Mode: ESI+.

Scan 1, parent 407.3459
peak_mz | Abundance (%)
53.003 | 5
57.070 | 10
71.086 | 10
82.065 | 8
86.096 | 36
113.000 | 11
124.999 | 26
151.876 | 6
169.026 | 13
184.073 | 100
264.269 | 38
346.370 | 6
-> Fragments with one fitting formula: 86.096 C5H12N+, 82.065 C5H8N+, 71.086 C5H11+, 57.070 C4H9+. No confident formula. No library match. Retention time: 4.3 min.

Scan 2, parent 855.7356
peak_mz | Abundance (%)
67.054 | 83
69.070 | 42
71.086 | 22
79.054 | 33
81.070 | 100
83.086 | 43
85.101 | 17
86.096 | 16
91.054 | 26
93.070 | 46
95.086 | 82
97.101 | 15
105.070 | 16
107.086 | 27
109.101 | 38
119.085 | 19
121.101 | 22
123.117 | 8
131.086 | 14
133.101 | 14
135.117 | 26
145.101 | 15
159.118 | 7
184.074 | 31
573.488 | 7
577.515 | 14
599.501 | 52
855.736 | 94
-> Fragments with one fitting formula: 145.101 C11H13+, 135.117 C10H15+, 133.101 C10H13+, 131.086 C10H11+, 123.117 C9H15+, 121.101 C9H13+, 119.085 C9H11+, 109.101 C8H13+, 107.086 C8H11+, 105.070 C8H9+, 97.101 C7H13+, 95.086 C7H11+, 93.070 C7H9+, 91.054 C7H7+, 86.096 C5H12N+, 85.101 C6H13+, 83.086 C6H11+, 81.070 C6H9+, 79.054 C6H7+, 71.086 C5H11+, 69.070 C5H9+, 67.054 C5H7+. Often a marker: 91.054 (benzyl or tropylium); isomers are possible. No confident formula. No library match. Retention time: 4.3 min.

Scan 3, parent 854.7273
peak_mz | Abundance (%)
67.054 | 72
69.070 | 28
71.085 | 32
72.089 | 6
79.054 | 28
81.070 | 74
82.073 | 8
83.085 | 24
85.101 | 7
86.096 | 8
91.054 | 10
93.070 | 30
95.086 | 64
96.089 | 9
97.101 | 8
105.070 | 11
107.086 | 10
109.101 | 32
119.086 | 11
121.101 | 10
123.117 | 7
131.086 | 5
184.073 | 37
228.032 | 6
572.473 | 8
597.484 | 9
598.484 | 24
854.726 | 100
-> Fragments with one fitting formula: 131.086 C10H11+, 123.117 C9H15+, 121.101 C9H13+, 119.086 C9H11+, 109.101 C8H13+, 107.086 C8H11+, 105.070 C8H9+, 95.086 C7H11+, 93.070 C7H9+, 91.054 C7H7+, 86.096 C5H12N+, 85.101 C6H13+, 83.085 C6H11+, 81.070 C6H9+, 79.054 C6H7+, 71.085 C5H11+, 69.070 C5H9+, 67.054 C5H7+. No confident formula. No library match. Retention time: 4.9 min.

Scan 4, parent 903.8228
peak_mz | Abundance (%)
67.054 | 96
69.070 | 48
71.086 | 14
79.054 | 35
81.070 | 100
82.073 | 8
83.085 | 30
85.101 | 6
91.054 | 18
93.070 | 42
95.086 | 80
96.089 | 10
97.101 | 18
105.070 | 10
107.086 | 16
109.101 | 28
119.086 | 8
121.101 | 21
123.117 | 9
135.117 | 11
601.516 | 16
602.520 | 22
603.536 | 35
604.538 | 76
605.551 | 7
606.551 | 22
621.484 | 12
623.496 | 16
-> Ion formula probably C57H108NO6+. Retention time: 5.0 min.

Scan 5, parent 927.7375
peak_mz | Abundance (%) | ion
67.054 | 38 | C5H7+
69.070 | 11 | C5H9+
71.085 | 2 | C5H11+
71.101 | 2 | 
79.054 | 16 | C6H7+
81.070 | 35 | C6H9+
83.086 | 8 | C6H11+
91.054 | 20 | C7H7+
93.070 | 13 | C7H9+
95.049 | 2 | C6H7O+
95.085 | 24 | C7H11+
97.101 | 3 | C7H13+
105.070 | 8 | C8H9+
107.086 | 7 | C8H11+
109.101 | 4 | C8H13+
119.086 | 3 | C9H11+
121.101 | 3 | C9H13+
123.116 | 2 | C9H15+
131.085 | 2 | C10H11+
133.101 | 3 | C10H13+
161.133 | 2 | C12H17+
468.772 | 2 | 
601.518 | 2 | 
623.498 | 6 | 
629.065 | 2 | 
647.501 | 7 | C41H68NaO4+
702.888 | 2 | 
927.739 | 100 | C59H100NaO6+ (precursor)
-> Ion formula probably C59H100NaO6+. Retention time: 5.4 min.

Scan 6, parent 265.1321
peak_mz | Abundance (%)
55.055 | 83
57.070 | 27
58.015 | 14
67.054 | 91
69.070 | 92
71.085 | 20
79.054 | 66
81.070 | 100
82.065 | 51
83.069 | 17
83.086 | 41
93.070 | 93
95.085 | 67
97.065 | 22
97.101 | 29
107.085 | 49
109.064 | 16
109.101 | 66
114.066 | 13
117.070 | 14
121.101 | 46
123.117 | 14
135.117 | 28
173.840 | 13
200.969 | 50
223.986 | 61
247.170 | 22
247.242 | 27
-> Fragments with one fitting formula: 135.117 C10H15+, 123.117 C9H15+, 121.101 C9H13+, 117.070 C9H9+, 114.066 C4H8N3O+, 109.101 C8H13+, 109.064 C7H9O+, 107.085 C8H11+, 97.101 C7H13+, 97.065 C6H9O+, 95.085 C7H11+, 93.070 C7H9+, 83.086 C6H11+, 82.065 C5H8N+, 81.070 C6H9+, 79.054 C6H7+, 71.085 C5H11+, 69.070 C5H9+, 67.054 C5H7+, 57.070 C4H9+, 55.055 C4H7+. No confident formula. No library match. Retention time: 5.7 min.

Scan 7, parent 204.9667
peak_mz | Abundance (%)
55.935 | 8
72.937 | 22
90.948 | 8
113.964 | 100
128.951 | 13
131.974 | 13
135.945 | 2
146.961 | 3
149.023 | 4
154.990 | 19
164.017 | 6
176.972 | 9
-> Reads as inorganic or metal-containing ion. Retention time: 6.0 min.

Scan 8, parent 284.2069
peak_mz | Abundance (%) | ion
55.055 | 59 | C4H7+
55.935 | 12 | 
56.040 | 13 | 
57.070 | 86 | C4H9+
62.929 | 32 | 
69.070 | 60 | C5H9+
70.073 | 20 | 
71.086 | 24 | C5H11+
72.089 | 13 | 
81.070 | 28 | C6H9+
83.086 | 30 | C6H11+
84.089 | 18 | 
84.960 | 71 | 
88.076 | 16 | 
89.060 | 28 | C4H9O2+
95.086 | 22 | C7H11+
121.966 | 66 | 
133.086 | 32 | C6H13O3+
150.136 | 15 | 
152.063 | 12 | 
208.885 | 14 | 
209.884 | 18 | 
239.149 | 100 | C10H23O6+ (C2H7N lost)
242.885 | 33 | 
242.918 | 17 | 
242.945 | 16 | 
248.246 | 29 | 
-> Ion formula probably C12H30NO6+. The call may need more than this one scan. Retention time: 6.7 min.
Structure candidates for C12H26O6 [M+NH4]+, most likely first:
3,6,9,12,15-Pentaoxaheptadecan-1-ol, CCOCCOCCOCCOCCOCCO, p=0.38
not listed, p=0.62

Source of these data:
Organism: Mus musculus
Mass spectrometer: Q Exactive
Study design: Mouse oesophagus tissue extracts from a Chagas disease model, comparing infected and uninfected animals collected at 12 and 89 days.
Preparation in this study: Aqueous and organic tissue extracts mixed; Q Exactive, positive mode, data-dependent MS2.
Extract: aqueous and organic extracts mixed
Material: oesophagus tissue
Method: Q Exactive, positive mode, ddMS2
Project: Mice GIMap Oesophagus Positive
Accession: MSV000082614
